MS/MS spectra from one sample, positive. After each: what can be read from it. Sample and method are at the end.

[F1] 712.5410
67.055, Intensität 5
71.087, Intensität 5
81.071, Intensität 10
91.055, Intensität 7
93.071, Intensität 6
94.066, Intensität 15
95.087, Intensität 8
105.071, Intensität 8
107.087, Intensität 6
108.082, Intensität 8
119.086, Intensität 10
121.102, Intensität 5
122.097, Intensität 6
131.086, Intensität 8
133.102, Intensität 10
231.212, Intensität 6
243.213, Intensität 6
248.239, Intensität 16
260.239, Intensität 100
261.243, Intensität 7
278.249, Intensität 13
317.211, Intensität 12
Low-mass fragments fit 133.102 C10H13+, 131.086 C10H11+, 122.097 C8H12N+, 119.086 C9H11+, 108.082 C7H10N+. No formula scored well. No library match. Eluted at 513 s.

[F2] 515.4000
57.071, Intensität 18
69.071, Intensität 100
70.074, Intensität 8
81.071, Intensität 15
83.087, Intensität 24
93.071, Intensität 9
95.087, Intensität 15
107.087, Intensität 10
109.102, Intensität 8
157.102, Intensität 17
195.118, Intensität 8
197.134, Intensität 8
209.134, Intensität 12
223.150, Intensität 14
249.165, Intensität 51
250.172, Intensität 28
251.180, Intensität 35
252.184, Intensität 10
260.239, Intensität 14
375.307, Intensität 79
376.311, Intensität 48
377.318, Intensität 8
Low-mass fragments fit 157.102 C12H13+, 109.102 C8H13+. No formula scored well. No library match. Eluted at 512 s.

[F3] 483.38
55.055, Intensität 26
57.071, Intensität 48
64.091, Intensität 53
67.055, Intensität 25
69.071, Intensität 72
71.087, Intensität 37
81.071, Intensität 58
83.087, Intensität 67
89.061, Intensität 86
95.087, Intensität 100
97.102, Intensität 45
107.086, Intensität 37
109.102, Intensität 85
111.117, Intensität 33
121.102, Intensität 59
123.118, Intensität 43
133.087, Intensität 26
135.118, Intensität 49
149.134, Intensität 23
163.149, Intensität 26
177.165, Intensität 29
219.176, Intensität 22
Low-mass fragments fit 163.149 C12H19+, 135.118 C10H15+, 133.087 C6H13O3+, 123.118 C9H15+, 111.117 C8H15+. Possible markers: 133.087 (polyethylene glycol unit). No formula scored well. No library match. Eluted at 511 s.

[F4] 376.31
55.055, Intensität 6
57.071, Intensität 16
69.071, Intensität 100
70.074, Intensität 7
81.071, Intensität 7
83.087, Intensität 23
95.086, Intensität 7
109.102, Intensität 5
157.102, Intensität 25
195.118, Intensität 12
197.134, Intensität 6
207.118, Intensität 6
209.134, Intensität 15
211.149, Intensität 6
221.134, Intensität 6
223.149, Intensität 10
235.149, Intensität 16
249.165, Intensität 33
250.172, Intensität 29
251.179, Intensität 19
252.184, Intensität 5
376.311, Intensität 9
Best ion formula, uncertain: C28H39+. The selected precursor is its M+1 isotope peak. (p = 0.51). Eluted at 512 s.

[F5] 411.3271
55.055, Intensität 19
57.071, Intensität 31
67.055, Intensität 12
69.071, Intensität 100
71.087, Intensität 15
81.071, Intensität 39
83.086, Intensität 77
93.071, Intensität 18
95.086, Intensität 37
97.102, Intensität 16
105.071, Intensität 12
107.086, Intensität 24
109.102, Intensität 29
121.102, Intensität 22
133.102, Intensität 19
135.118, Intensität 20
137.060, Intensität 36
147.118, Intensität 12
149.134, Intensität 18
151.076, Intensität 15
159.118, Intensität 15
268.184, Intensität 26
Low-mass fragments fit 147.118 C11H15+, 137.060 C8H9O2+, 133.102 C10H13+, 107.086 C8H11+, 105.071 C8H9+, 97.102 C7H13+, 95.086 C7H11+. No formula scored well. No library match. Eluted at 506 s.

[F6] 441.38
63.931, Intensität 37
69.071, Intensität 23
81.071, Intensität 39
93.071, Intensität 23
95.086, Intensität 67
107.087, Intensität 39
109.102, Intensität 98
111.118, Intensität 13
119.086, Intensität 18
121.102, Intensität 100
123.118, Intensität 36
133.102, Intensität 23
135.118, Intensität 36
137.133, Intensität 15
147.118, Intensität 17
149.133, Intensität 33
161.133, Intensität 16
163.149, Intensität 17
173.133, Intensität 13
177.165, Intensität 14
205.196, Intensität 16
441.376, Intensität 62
Low-mass fragments fit 163.149 C12H19+, 161.133 C12H17+, 149.133 C11H17+, 137.133 C10H17+, 135.118 C10H15+, 133.102 C10H13+, 123.118 C9H15+, 109.102 C8H13+. No formula scored well. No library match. Eluted at 506 s.

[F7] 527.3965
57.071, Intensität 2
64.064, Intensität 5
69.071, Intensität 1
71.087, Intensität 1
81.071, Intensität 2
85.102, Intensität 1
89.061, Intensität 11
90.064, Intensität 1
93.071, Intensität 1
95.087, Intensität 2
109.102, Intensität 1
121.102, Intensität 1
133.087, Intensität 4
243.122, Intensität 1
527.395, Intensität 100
Low-mass fragments fit 133.087 C6H13O3+, 109.102 C8H13+, 93.071 C7H9+, 85.102 C6H13+. Possible markers: 133.087 (polyethylene glycol unit). No formula scored well. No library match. Eluted at 507 s.

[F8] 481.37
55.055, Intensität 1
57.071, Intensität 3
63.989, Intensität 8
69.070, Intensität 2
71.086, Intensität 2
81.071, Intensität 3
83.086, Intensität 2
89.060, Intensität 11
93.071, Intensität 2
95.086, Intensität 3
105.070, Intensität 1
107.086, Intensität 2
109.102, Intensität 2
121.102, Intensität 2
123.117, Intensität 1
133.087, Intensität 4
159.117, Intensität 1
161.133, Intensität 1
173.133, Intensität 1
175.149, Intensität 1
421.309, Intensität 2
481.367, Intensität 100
Low-mass fragments fit 133.087 C6H13O3+, 109.102 C8H13+, 107.086 C8H11+, 95.086 C7H11+, 93.071 C7H9+, 89.060 C4H9O2+, 81.071 C6H9+, 57.071 C4H9+. Possible markers: 133.087 (polyethylene glycol unit), 89.060 (polyethylene glycol unit). No formula scored well. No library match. Eluted at 509 s.

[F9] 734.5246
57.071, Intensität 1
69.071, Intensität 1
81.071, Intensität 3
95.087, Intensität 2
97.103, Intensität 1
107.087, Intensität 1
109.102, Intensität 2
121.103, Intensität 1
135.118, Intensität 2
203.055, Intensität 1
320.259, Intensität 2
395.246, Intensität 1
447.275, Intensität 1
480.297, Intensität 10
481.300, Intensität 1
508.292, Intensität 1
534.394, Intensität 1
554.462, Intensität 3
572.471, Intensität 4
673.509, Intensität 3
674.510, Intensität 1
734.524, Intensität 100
Low-mass fragments fit 135.118 C10H15+. No formula scored well. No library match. Eluted at 513 s.

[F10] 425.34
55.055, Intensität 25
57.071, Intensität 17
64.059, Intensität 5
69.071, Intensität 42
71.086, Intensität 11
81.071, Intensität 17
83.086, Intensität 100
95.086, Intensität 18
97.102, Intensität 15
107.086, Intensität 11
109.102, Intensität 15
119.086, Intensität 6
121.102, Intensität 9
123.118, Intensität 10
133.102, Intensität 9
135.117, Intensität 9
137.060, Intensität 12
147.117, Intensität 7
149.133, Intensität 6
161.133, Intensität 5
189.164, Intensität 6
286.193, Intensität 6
Low-mass fragments fit 137.060 C8H9O2+, 133.102 C10H13+, 123.118 C9H15+, 109.102 C8H13+, 107.086 C8H11+, 97.102 C7H13+, 95.086 C7H11+, 83.086 C6H11+. No formula scored well. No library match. Eluted at 514 s.

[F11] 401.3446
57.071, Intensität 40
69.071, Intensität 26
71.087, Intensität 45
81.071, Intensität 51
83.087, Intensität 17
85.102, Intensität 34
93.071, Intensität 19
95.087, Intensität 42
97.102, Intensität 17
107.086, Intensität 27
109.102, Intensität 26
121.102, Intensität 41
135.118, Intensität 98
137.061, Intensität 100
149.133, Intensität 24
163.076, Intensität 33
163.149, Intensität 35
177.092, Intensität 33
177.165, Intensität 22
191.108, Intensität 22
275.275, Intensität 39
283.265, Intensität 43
Low-mass fragments fit 163.149 C12H19+, 149.133 C11H17+, 137.061 C8H9O2+, 135.118 C10H15+. No formula scored well. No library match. Eluted at 511 s.

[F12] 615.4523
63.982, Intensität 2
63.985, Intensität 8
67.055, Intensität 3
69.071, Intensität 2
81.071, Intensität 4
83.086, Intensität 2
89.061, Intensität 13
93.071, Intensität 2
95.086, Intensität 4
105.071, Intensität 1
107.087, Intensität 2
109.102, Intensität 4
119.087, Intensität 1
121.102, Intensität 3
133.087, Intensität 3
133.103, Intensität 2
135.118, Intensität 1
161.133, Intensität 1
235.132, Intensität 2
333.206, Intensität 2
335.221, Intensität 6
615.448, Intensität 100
Low-mass fragments fit 161.133 C12H17+, 135.118 C10H15+, 109.102 C8H13+, 105.071 C8H9+, 95.086 C7H11+. No formula scored well. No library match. Eluted at 506 s.

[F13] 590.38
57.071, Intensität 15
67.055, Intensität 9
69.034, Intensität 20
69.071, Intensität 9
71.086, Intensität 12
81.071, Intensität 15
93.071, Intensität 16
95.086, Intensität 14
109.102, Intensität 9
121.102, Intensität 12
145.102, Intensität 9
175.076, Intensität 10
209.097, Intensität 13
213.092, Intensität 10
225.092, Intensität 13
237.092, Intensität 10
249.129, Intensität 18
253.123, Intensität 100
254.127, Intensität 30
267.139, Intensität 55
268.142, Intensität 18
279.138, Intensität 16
Low-mass fragments fit 145.102 C11H13+, 81.071 C6H9+, 71.086 C5H11+. No formula scored well. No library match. Eluted at 507 s.

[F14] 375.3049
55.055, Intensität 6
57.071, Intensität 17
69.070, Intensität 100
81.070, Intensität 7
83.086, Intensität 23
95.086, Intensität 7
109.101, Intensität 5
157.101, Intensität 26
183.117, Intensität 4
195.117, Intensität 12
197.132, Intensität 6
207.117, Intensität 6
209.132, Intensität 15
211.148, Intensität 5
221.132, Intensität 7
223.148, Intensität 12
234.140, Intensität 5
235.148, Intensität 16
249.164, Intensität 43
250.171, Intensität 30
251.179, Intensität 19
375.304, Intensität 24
Low-mass fragments fit 157.101 C12H13+, 95.086 C7H11+, 83.086 C6H11+, 81.070 C6H9+, 69.070 C5H9+, 57.071 C4H9+, 55.055 C4H7+. No formula scored well. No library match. Eluted at 512 s.

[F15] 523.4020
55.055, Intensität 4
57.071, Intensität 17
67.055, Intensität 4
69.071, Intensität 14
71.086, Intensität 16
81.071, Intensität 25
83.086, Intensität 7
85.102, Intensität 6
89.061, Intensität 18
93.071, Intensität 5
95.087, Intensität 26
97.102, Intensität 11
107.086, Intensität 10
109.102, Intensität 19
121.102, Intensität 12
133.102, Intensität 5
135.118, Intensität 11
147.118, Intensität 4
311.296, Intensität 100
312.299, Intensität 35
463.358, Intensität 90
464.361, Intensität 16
Low-mass fragments fit 135.118 C10H15+, 107.086 C8H11+, 97.102 C7H13+, 85.102 C6H13+, 83.086 C6H11+, 81.071 C6H9+. No formula scored well. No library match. Eluted at 512 s.

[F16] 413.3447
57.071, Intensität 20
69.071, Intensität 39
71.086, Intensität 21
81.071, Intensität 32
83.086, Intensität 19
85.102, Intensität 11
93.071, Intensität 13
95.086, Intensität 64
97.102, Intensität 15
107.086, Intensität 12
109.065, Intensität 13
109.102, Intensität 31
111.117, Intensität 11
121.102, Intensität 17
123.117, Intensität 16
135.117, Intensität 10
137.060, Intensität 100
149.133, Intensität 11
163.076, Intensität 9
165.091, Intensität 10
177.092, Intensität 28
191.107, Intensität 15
Low-mass fragments fit 137.060 C8H9O2+, 123.117 C9H15+, 109.102 C8H13+, 109.065 C7H9O+, 107.086 C8H11+, 95.086 C7H11+, 93.071 C7H9+, 81.071 C6H9+. No formula scored well. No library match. Eluted at 514 s.

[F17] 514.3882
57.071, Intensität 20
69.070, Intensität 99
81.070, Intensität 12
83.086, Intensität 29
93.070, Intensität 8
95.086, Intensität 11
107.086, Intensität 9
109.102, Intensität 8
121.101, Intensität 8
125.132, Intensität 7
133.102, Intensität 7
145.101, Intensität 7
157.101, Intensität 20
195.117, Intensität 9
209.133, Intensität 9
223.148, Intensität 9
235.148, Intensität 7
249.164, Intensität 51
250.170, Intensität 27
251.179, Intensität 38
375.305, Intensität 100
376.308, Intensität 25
Low-mass fragments fit 157.101 C12H13+, 109.102 C8H13+, 107.086 C8H11+, 95.086 C7H11+, 83.086 C6H11+, 81.070 C6H9+, 69.070 C5H9+, 57.071 C4H9+. No formula scored well. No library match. Eluted at 512 s.

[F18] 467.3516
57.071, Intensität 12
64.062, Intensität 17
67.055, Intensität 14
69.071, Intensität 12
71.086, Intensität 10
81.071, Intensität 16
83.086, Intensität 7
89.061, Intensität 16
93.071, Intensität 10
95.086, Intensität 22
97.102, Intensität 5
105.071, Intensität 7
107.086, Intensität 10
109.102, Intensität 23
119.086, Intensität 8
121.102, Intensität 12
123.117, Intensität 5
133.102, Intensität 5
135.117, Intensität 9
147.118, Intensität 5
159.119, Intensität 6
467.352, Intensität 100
Low-mass fragments fit 147.118 C11H15+, 135.117 C10H15+, 133.102 C10H13+, 119.086 C9H11+, 107.086 C8H11+, 105.071 C8H9+, 97.102 C7H13+, 71.086 C5H11+. No formula scored well. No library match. Eluted at 506 s.

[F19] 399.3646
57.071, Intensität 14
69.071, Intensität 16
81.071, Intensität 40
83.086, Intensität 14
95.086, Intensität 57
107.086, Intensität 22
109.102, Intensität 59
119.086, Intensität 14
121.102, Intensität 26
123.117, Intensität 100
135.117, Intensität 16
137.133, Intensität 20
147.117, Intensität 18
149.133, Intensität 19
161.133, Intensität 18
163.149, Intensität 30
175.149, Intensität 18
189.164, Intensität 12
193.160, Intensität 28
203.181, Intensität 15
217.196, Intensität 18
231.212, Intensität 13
Low-mass fragments fit 163.149 C12H19+, 149.133 C11H17+, 137.133 C10H17+, 123.117 C9H15+, 109.102 C8H13+, 107.086 C8H11+, 95.086 C7H11+, 81.071 C6H9+. No formula scored well. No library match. Eluted at 508 s.

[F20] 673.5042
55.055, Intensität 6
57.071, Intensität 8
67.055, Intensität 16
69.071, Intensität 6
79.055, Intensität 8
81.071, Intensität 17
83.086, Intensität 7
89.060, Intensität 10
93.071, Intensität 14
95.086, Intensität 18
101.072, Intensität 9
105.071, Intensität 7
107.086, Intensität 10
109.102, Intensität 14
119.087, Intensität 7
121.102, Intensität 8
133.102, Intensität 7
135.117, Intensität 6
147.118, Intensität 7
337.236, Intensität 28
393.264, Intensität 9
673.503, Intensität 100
Low-mass fragments fit 109.102 C8H13+, 107.086 C8H11+, 101.072 C4H9N2O+, 95.086 C7H11+, 93.071 C7H9+, 89.060 C4H9O2+, 81.071 C6H9+, 67.055 C5H7+. Possible markers: 89.060 (polyethylene glycol unit). No formula scored well. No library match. Eluted at 510 s.

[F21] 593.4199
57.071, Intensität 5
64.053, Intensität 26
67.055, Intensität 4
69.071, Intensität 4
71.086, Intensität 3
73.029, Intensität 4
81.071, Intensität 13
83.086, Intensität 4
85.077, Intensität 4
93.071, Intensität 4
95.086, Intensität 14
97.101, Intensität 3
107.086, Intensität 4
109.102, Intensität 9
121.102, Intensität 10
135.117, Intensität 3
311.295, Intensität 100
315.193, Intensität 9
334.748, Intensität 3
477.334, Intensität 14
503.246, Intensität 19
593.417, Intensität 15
Low-mass fragments fit 109.102 C8H13+, 95.086 C7H11+, 81.071 C6H9+. No formula scored well. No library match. Eluted at 509 s.

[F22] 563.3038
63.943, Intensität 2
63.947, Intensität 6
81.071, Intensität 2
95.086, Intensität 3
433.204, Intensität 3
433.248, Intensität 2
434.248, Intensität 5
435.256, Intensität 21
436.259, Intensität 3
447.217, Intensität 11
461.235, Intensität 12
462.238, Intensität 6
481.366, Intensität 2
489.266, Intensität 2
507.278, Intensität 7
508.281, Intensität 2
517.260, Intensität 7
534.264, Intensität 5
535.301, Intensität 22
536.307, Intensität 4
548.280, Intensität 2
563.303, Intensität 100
Low-mass fragments fit 95.086 C7H11+, 81.071 C6H9+. No formula scored well. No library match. Eluted at 510 s.

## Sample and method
Sample origin: Euphorbiaceae
Mass spectrometer: Q-Exactive Plus
Preparation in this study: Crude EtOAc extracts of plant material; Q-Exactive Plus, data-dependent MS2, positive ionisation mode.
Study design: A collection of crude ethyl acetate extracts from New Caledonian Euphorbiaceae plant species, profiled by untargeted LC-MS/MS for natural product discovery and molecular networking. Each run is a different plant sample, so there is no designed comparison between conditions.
Material: plant crude extract
Extract: ethyl acetate
Setting: New Caledonia
Method: Q-Exactive Plus, ddMS2, positive mode
Dataset: New Caledonian Euphorbiaceae part1
